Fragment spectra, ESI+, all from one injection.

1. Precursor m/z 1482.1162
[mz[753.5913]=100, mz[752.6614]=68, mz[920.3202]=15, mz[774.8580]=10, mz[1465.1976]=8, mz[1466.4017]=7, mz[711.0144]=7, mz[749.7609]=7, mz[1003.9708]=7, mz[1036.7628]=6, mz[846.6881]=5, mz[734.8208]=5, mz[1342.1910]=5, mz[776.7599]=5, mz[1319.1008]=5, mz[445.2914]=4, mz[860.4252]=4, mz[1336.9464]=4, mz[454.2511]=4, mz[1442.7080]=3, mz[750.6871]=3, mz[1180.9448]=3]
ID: Tentative composition C82H160N2NaO14P2+. Another ion of the same compound would help confirm this. Some main peaks are unassigned, so the spectrum may be mixed. tR 60.9 min.

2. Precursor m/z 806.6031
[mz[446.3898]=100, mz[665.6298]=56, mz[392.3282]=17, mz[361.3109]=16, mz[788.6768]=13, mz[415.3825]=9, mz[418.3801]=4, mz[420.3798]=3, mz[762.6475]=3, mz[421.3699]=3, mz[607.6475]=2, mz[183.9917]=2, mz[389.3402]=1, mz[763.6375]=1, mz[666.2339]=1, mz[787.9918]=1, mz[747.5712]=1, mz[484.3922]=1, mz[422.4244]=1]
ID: Ion formula C47H85NO7P+; adduct and structure open. This scan alone may not settle the call. tR 61.1 min.
Annotated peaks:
m/z 392.3282 C21H47NO3P+
m/z 361.3109 C24H41O2+

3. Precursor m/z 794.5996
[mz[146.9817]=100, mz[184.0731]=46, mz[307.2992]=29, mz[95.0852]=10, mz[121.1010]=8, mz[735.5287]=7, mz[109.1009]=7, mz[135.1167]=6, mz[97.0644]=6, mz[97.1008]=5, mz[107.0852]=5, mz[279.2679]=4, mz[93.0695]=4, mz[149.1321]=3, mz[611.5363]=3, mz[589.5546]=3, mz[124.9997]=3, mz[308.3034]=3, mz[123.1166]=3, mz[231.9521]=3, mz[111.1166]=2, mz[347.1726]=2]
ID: Tentatively the lipid PC O-36:2 (C44H86NO7P, [M+Na]+). tR 60.8 min.
Annotated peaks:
m/z 735.5287 C41H77NaO7P+ (C3H9N lost)
m/z 307.2992 C21H39O+
m/z 279.2679 C19H35O+
m/z 146.9817 C2H5NaO4P+
m/z 135.1167 C10H15+
m/z 121.1010 C9H13+
m/z 109.1009 C8H13+
m/z 107.0852 C8H11+
m/z 97.1008 C7H13+
m/z 97.0644 C6H9O+
m/z 95.0852 C7H11+
m/z 93.0695 C7H9+

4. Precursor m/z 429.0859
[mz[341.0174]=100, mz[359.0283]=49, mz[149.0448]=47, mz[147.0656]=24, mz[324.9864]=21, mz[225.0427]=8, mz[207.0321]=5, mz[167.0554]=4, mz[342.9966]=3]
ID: Reads as siloxane background ion. tR 61.5 min.

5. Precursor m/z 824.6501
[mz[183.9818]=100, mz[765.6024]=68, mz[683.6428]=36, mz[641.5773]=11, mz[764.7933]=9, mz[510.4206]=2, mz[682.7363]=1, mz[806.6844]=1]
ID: Tentative composition C48H91NO7P+. Likely class: Glycerophospholipids. This scan alone may not settle the call. tR 60.8 min.
Annotated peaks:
m/z 765.6024 C45H84NO6P+•
m/z 683.6428 C43H88O3P+ (C5H3NO4 lost)

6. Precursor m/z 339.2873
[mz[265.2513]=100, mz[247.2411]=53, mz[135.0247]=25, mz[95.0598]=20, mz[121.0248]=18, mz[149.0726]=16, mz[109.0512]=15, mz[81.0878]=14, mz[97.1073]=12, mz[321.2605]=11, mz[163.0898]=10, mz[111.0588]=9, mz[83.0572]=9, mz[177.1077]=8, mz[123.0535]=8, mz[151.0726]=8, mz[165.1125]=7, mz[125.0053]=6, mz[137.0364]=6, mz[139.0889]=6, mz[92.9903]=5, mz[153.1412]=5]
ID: C21H39O3+; most likely C21H38O3 as [M+H]+. No structure assigned. tR 61.6 min.
Candidates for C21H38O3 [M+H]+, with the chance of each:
Glycidyl oleate, CCCCCCCCC=CCCCCCCCC(=O)OCC1CO1, p=0.25
not listed, p=0.75
Annotated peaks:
m/z 265.2513 C18H33O+ (C3H6O2 lost)
m/z 247.2411 C18H31+ (C3H8O3 lost)

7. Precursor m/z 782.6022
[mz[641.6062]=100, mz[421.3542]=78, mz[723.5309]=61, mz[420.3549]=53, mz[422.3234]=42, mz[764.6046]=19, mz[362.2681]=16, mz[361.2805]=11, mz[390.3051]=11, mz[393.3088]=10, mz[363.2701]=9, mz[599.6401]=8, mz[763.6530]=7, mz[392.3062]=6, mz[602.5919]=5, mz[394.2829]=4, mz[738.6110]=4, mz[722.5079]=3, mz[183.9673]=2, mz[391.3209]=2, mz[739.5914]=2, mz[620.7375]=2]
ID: Tentative composition C45H85NO7P+. This scan alone may not settle the call. tR 61.1 min.

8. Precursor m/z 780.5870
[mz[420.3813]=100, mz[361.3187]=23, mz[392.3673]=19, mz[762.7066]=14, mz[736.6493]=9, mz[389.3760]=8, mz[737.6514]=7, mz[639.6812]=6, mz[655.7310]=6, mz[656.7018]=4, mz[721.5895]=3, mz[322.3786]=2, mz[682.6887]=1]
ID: Ion formula C45H83NO7P+; adduct and structure open. This scan alone may not settle the call. tR 61.8 min.
Annotated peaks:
m/z 420.3813 C27H50NO2+
m/z 389.3760 C27H49O+

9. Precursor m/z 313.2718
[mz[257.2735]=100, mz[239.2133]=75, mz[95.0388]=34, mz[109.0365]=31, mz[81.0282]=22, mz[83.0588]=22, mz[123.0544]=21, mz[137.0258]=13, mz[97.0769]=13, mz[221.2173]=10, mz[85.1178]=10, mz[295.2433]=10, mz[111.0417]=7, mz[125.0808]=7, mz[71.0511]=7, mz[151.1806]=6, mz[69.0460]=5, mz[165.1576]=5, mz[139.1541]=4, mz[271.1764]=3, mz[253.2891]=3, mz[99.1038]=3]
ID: Tentative composition C19H37O3+. This scan alone may not settle the call. Some main peaks are unassigned, so the spectrum may be mixed. tR 61.2 min.

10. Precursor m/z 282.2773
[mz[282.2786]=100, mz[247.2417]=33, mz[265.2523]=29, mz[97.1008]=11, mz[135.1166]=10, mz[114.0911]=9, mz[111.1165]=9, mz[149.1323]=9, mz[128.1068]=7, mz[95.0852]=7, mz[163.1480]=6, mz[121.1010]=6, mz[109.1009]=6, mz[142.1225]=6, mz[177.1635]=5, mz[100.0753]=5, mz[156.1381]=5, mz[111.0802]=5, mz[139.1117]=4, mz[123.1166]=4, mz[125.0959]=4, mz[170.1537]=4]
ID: Tentatively the lipid FA 18:1 amide (C18H35NO, [M+H]+). tR 61.3 min.
Annotated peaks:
m/z 282.2786 precursor
m/z 265.2523 C18H33O+ (NH3 lost)
m/z 247.2417 C18H31+ (H2O + NH3 lost)
m/z 170.1537 C10H20NO+ (C8H16 lost)
m/z 156.1381 C9H18NO+ (C9H18 lost)
m/z 149.1323 C11H17+ (C7H19NO lost)
m/z 142.1225 C8H16NO+ (C10H20 lost)
m/z 139.1117 C9H15O+ (C9H21N lost)
m/z 135.1166 C10H15+ (C8H21NO lost)
m/z 128.1068 C7H14NO+ (C11H22 lost)
m/z 125.0959 C8H13O+ (C10H23N lost)
m/z 123.1166 C9H15+ (C9H21NO lost)
m/z 121.1010 C9H13+ (C9H23NO lost)
m/z 114.0911 C6H12NO+ (C12H24 lost)
m/z 111.1165 C8H15+ (C10H21NO lost)
m/z 111.0802 C7H11O+ (C11H25N lost)
m/z 109.1009 C8H13+ (C10H23NO lost)
m/z 100.0753 C5H10NO+ (C13H26 lost)
m/z 97.1008 C7H13+ (C11H23NO lost)
m/z 95.0852 C7H11+ (C11H25NO lost)

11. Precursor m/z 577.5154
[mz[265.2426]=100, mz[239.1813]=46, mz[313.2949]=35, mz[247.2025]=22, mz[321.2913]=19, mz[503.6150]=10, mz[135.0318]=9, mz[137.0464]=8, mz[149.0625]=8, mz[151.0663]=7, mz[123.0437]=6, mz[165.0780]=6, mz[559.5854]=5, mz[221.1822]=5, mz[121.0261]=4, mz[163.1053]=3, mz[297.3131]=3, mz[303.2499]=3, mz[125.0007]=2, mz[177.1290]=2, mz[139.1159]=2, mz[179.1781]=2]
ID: Tentative composition C37H69O4+. This scan alone may not settle the call. tR 61.4 min.

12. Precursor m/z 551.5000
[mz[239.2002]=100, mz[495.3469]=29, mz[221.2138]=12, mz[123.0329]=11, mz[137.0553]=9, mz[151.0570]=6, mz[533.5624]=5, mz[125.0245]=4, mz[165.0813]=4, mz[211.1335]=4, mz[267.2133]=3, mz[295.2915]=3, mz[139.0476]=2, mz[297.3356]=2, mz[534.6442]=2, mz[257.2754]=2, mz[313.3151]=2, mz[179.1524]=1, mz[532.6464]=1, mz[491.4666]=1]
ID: Tentative composition C35H67O4+. tR 61.2 min.
Annotated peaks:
m/z 239.2002 C15H27O2+

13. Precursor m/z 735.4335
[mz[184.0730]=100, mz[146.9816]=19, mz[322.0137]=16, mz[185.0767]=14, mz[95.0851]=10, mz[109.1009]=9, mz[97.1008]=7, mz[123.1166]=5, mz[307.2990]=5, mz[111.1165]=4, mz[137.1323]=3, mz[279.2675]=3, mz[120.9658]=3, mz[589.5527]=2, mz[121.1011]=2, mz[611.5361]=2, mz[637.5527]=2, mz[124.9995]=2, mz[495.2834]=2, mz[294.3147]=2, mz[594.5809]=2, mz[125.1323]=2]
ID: Small ions: 123.1166 C9H15+, 109.1009 C8H13+, 97.1008 C7H13+, 95.0851 C7H11+. tR 61.3 min.

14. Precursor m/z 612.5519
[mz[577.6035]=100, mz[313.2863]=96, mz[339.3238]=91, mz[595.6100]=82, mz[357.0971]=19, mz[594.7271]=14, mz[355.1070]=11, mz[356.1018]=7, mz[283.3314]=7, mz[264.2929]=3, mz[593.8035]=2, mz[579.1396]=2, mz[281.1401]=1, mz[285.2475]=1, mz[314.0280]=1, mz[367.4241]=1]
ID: Tentative composition C37H74NO5+. Some main peaks are unassigned, so the spectrum may be mixed. tR 61.3 min.

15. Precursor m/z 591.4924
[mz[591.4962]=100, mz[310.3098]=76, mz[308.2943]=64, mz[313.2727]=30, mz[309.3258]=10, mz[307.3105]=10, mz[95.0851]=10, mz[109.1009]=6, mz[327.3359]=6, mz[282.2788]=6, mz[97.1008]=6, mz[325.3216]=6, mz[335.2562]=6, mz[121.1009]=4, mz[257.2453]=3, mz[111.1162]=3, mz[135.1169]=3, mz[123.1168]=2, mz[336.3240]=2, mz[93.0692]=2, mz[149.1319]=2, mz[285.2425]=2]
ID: Tentative composition C35H68NaO5+. Some main peaks are unassigned, so the spectrum may be mixed. tR 61.2 min.

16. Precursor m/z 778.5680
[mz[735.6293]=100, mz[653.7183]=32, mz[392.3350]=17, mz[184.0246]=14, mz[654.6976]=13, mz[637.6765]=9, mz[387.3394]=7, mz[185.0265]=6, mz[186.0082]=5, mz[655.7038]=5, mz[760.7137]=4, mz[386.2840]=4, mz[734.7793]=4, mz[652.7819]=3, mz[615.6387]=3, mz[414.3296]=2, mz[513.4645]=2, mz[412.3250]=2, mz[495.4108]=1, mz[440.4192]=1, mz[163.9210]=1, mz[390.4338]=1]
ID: Tentative composition C43H82NNaO7P+. This scan alone may not settle the call. Some main peaks are unassigned, so the spectrum may be mixed. tR 61.4 min.

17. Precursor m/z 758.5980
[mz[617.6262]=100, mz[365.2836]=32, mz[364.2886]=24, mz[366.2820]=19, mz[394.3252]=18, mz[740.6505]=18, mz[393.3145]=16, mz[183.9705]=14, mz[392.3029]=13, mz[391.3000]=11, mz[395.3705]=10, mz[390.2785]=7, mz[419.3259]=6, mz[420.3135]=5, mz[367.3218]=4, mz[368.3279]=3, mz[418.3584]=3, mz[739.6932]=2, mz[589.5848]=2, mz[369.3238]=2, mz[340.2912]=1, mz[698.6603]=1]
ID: Tentative composition C43H85NO7P+. This scan alone may not settle the call. tR 61.4 min.

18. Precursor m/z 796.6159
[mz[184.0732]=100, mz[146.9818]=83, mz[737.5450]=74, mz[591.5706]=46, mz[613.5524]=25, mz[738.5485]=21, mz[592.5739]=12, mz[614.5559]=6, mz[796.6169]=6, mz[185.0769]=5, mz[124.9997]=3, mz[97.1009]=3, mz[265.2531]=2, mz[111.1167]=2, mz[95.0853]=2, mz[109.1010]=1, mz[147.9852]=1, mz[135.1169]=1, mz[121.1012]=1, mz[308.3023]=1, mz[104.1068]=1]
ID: Tentative composition C44H88NNaO7P+. Likely class: Glycerophospholipids. tR 61.0 min.
Annotated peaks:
m/z 796.6169 precursor
m/z 737.5450 C41H79NaO7P+ (C3H9N lost)
m/z 591.5706 C39H75O3+
m/z 146.9818 C2H5NaO4P+

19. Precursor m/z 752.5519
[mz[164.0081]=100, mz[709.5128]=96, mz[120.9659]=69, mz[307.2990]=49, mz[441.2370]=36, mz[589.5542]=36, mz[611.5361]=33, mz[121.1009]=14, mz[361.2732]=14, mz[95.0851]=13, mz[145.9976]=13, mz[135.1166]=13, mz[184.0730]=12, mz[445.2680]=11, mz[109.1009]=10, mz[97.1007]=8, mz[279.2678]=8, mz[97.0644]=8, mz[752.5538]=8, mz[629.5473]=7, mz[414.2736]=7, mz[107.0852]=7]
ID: Precursor loses C2H8NO4P to 611.5361. Small ions: 135.1166 C10H15+, 121.1009 C9H13+, 109.1009 C8H13+, 107.0852 C8H11+, 97.1007 C7H13+, 97.0644 C6H9O+, 95.0851 C7H11+. tR 61.1 min.

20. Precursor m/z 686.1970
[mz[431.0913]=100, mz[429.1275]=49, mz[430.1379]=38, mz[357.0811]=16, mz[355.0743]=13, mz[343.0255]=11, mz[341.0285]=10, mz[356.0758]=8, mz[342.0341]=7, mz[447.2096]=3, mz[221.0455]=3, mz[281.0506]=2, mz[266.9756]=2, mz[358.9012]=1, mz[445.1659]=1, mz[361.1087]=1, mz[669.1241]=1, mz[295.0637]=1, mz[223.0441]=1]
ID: Reads as siloxane background ion. This scan alone may not settle the call. tR 61.4 min.

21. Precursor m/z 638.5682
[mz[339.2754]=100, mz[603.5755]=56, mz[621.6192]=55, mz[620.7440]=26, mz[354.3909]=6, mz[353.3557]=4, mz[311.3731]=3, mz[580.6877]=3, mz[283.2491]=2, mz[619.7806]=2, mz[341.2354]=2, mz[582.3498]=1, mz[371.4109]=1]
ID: Ion formula C39H76NO5+; adduct and structure open. This scan alone may not settle the call. Some main peaks are unassigned, so the spectrum may be mixed. tR 61.7 min.

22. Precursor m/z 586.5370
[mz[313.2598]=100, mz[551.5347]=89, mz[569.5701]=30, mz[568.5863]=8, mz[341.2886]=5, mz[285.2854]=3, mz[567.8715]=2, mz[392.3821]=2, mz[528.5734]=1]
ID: Tentatively the lipid Cer 35:0;O4 (C35H71NO5, [M+H]+). tR 61.2 min.

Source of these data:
Species: Homo sapiens
Mass spectrometer: LTQ Orbitrap Velos
Run details: time: 3 hours; method: lipidomics, positive mode; material: Calu-3 2B4 cells; treatment: MERS-CoV delta16 mutant infection
Title: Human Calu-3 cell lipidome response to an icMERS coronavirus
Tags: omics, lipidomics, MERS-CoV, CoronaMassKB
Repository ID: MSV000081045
